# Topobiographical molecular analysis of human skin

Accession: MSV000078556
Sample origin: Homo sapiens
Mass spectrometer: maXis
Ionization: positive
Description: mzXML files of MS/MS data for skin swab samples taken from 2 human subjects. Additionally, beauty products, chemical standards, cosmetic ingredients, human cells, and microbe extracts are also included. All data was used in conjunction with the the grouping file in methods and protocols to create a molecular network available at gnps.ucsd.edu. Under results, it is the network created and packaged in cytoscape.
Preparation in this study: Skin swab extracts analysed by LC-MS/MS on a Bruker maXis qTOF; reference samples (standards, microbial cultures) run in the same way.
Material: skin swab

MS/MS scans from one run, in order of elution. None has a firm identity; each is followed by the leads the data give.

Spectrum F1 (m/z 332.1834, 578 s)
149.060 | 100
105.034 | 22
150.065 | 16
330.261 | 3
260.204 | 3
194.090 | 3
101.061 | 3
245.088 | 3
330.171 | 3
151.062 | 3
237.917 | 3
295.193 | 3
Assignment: Best ion formula, uncertain: C19H26NO4+. Likely class: Benzene and substituted derivatives. This scan alone may not settle the call.
Fragment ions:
m/z 149.060 C9H9O2+
m/z 105.034 C7H5O+

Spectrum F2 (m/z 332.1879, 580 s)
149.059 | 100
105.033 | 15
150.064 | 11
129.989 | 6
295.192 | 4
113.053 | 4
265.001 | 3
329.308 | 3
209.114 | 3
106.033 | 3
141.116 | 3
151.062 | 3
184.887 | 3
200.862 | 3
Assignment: Best ion formula, uncertain: C19H26NO4+. Likely class: Benzene and substituted derivatives.
Fragment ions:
m/z 149.059 C9H9O2+
m/z 105.033 C7H5O+

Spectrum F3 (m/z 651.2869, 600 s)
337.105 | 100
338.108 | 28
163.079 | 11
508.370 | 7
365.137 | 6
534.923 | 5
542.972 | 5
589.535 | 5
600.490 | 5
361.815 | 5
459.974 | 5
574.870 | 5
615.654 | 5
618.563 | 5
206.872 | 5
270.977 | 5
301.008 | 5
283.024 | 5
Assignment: Best ion formula, uncertain: C38H44NaO8+. Another ion of the same compound would help confirm this.
